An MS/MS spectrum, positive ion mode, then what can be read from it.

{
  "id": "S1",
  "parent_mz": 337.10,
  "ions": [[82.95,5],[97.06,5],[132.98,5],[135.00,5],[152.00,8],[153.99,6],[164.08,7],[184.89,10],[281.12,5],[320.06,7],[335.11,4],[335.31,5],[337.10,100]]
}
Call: Ion formula probably C18H18NaO5+. This scan alone may not settle the call. RT = 9.1 min

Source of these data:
Instrument: impact
Run type: blank
Method: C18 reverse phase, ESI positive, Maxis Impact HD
Dataset: Malawi Legume Study
Repository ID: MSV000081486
